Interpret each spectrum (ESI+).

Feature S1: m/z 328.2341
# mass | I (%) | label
89.0606 | 85.3 | C4H9O2+
117.0554 | 5.0 | C5H9O3+
117.0918 | 100.0 | C6H13O2+ (piece *CCOCCOCC)
133.0866 | 52.8 | C6H13O3+
145.0501 | 4.1 | C6H9O4+
149.0238 | 2.1 | 
161.1179 | 23.5 | C8H17O3+ (piece *CCOCCOCCOCC)
163.0609 | 2.1 | 
177.1130 | 15.7 | C8H17O4+
221.1389 | 2.1 | 
223.1549 | 2.9 | 
267.1820 | 3.3 | 
311.2076 | 60.2 | C14H31O7+ (NH3 lost)
ID: Likely CCOCCOCCOCCOCCOCCOCCO (C14H30O7, [M+NH4]+). Likely class: Organooxygen compounds. Elutes at 3.2 min.
Ranked candidates for C14H30O7 [M+NH4]+: CCOCCOCCOCCOCCOCCOCCO 0.73; not listed 0.27

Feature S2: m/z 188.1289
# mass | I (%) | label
79.0551 | 6.4 | C6H7+
83.0864 | 9.7 | C6H11+
93.0707 | 4.0 | 
97.1019 | 23.1 | C7H13+ (C2H5NO3 lost)
107.0862 | 28.7 | C8H11+ (CH7NO3 lost)
109.1019 | 2.8 | 
124.1127 | 12.7 | C8H14N+ (CH2O2 + H2O lost)
125.0966 | 35.2 | C8H13O+ (CH5NO2 lost)
135.0809 | 25.0 | C9H11O+ (2 H2O + NH3 lost)
142.1231 | 18.9 | C8H16NO+ (CH2O2 lost)
152.1075 | 15.3 | C9H14NO+ (2 H2O lost)
153.0915 | 22.2 | C9H13O2+ (H2O + NH3 lost)
170.1181 | 100.0 | C9H16NO2+ (H2O lost)
171.1021 | 3.1 | 
ID: Tentatively 9-amino-9-oxononanoic acid, NC(=O)CCCCCCCC(=O)O (C9H17NO3, [M+H]+). Likely class: Fatty Acyls. Elutes at 3.0 min.
Ranked candidates for C9H17NO3 [M+H]+: 9-amino-9-oxononanoic acid, NC(=O)CCCCCCCC(=O)O 0.53; 8-amino-7-oxononanoic acid, CC(N)C(=O)CCCCCC(=O)O 0.07; 8-amino-2-methyl-8-oxooctanoic acid, CC(CCCCCC(N)=O)C(=O)O 0.05; not listed 0.35

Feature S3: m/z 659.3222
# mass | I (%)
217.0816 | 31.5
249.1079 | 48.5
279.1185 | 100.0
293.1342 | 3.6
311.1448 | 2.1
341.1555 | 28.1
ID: Ion formula probably C22H44N12NaO10+. Elutes at 3.0 min.
Ranked candidates for C11H22N6O5 [2M+Na]+: COCN(CO)c1nc(NCO)nc(N(COC)COC)n1 0.30; COCNc1nc(N(CO)COC)nc(N(CO)COC)n1 0.10; COCN(CO)c1nc(N(C)CO)nc(N(CO)COC)n1 (in silico) 0.03; not listed 0.57

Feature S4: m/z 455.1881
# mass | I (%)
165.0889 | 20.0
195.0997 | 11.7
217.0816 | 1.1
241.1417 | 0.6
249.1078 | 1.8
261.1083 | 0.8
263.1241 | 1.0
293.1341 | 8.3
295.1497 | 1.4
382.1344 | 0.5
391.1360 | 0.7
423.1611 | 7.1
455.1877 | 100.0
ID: Neutral losses: C6H10O5 to 293.1341. No formula scored well. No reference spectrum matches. Elutes at 3.0 min.

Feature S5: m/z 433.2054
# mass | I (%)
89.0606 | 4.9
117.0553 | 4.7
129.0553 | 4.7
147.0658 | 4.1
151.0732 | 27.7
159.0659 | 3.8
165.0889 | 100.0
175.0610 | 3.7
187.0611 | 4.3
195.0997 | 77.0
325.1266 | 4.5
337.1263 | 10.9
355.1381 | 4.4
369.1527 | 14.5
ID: Candidate ion formulas, none certain: C18H34NaO10+, score 0.19. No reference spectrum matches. Elutes at 3.0 min.

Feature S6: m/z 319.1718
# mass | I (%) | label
151.0732 | 8.3 | 
160.0762 | 3.1 | 
163.0732 | 100.0 | 
165.0891 | 6.0 | C6H9N6+
177.0890 | 5.7 | 
181.0838 | 20.9 | C5H13N2O5+
195.0996 | 20.8 | C6H15N2O5+
207.0996 | 3.9 | 
225.1102 | 54.0 | C8H13N6O2+ (C3H10O3 lost)
230.1183 | 16.1 | 
239.1258 | 7.8 | C9H15N6O2+ (C2H8O3 lost)
257.1366 | 3.2 | 
287.1468 | 2.1 | 
ID: [M+H]+ of C11H22N6O5; a weak lead is COCN(CO)c1nc(NCO)nc(N(COC)COC)n1 or something close to it. Elutes at 3.1 min.
Ranked candidates for C11H22N6O5 [M+H]+: COCN(CO)c1nc(NCO)nc(N(COC)COC)n1 0.30; COCNc1nc(N(CO)COC)nc(N(CO)COC)n1 0.24; not listed 0.46

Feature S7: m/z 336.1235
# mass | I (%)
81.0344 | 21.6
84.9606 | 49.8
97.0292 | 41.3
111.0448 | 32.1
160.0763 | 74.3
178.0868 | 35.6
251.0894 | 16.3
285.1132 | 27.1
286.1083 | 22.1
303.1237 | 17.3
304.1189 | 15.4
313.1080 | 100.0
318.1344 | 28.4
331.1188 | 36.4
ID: Fragments with one fitting formula: 111.0448 C6H7O2+, 97.0292 C5H5O2+, 81.0344 C5H5O+. No formula scored well. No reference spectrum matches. Elutes at 3.0 min.

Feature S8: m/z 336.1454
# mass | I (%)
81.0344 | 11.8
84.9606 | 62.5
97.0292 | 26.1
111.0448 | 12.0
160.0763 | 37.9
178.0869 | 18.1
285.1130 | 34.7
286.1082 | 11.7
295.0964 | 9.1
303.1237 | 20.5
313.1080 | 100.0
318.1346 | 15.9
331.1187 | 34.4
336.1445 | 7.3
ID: Ion formula probably C17H22NO6+. Some main peaks are unassigned, so the spectrum may be mixed. Elutes at 3.1 min.

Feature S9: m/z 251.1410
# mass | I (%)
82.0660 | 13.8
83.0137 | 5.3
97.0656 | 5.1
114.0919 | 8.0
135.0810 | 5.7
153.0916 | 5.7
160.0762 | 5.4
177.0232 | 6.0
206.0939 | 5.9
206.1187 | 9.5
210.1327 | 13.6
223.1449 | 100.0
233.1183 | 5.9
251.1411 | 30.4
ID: Fragments with one fitting formula: 135.0810 C9H11O+, 114.0919 C6H12NO+, 97.0656 C6H9O+, 83.0137 C4H3O2+, 82.0660 C5H8N+. No formula scored well. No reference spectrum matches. Elutes at 3.2 min.

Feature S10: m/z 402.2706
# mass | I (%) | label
87.0450 | 2.2 | 
89.0606 | 82.0 | C4H9O2+
103.0762 | 100.0 | C5H11O2+ (piece *CCOCCOC)
133.0865 | 53.9 | C6H13O3+
147.1021 | 41.7 | C7H15O3+ (piece *CCOCCOCCOC)
177.0889 | 2.9 | 
177.1127 | 18.0 | C8H17O4+
191.1287 | 2.1 | 
211.1450 | 2.9 | 
221.1397 | 2.4 | 
341.2184 | 2.5 | 
385.2444 | 31.2 | C17H37O9+ (NH3 lost)
402.2712 | 2.5 | C17H40NO9+ precursor
ID: Likely COCCOCCOCCOCCOCCOCCOCCOCCO (C17H36O9, [M+NH4]+). Likely class: Organooxygen compounds. Elutes at 3.1 min.
Ranked candidates for C17H36O9 [M+NH4]+: COCCOCCOCCOCCOCCOCCOCCOCCO 0.77; not listed 0.23

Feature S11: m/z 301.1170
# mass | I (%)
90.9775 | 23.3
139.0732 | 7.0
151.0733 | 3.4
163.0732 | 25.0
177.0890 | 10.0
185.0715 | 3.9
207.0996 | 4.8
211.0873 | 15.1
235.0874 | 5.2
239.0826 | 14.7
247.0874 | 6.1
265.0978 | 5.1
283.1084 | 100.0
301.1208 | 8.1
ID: Ion formula probably C14H18N2NaO4+. Another ion of the same compound would help confirm this. Elutes at 3.2 min.

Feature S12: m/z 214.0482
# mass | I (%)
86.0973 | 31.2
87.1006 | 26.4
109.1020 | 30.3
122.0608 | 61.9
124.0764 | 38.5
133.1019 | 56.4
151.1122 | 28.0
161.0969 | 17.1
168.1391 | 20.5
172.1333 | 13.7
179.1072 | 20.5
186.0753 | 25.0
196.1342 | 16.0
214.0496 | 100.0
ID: Ion formula probably C10H9NNaO3+. This spectrum alone may not be enough to confirm it. Elutes at 3.0 min.

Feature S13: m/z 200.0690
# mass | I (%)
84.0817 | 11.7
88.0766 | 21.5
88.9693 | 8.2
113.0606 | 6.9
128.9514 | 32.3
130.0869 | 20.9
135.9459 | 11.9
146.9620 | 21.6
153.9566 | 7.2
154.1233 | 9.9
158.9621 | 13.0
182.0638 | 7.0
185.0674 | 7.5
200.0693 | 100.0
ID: The ion is C10H11NNaO2+. Another ion of the same compound would help confirm this. Elutes at 3.1 min.

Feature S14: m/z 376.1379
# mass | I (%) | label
167.0323 | 1.7 | 
177.0890 | 3.4 | C9H14NaO2+
200.0690 | 6.9 | C10H11NNaO2+
207.1001 | 2.1 | 
242.0795 | 2.9 | C12H13NNaO3+
272.0902 | 17.5 | C13H15NNaO4+
326.1007 | 1.8 | 
344.1116 | 64.4 | C16H19NNaO6+ (CH4O lost)
358.1280 | 3.5 | C17H21NNaO6+ (H2O lost)
376.1378 | 100.0 | C17H23NNaO7+ precursor
ID: Ion formula probably C17H23NNaO7+. Elutes at 3.2 min.

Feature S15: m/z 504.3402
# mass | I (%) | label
87.0451 | 7.2 | C4H7O2+
89.0606 | 100.0 | C4H9O2+
103.0397 | 3.6 | 
131.0712 | 3.9 | 
133.0865 | 86.0 | C6H13O3+
177.1129 | 29.3 | C8H17O4+
221.1392 | 5.4 | C10H21O5+
232.0936 | 4.5 | 
266.0693 | 3.9 | 
294.0632 | 8.5 | 
415.2576 | 4.5 | C18H39O10+ (C4H11NO lost)
436.1841 | 3.9 | 
459.2814 | 30.9 | C20H43O11+ (C2H7N lost)
504.3399 | 17.5 | C22H50NO11+ precursor
ID: Tentatively CCOCCOCCOCCOCCOCCOCCOCCOCCOCCOCCO (C22H46O11, [M+NH4]+). Likely class: Organooxygen compounds. Elutes at 3.0 min.
Ranked candidates for C22H46O11 [M+NH4]+: CCOCCOCCOCCOCCOCCOCCOCCOCCOCCOCCO 0.64; OCCOCCOCCOCCOCCCCOCCOCCOCCOCCOCCO 0.03; not listed 0.33

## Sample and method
Organisms in the study include: Epicoccum, Bacillus
Mass spectrometer: Q Exactive
Preparation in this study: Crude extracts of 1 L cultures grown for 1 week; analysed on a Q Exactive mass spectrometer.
Study design: Crude extracts of fungal and bacterial strains isolated from citrus trees under high citrus greening (HLB) pressure were profiled by LC-MS. All strains inhibited Liberibacter crescens in vitro. The design has no replicated comparison groups.
Setting: light
Time: 1 week
Material: crude extract of culture
Study: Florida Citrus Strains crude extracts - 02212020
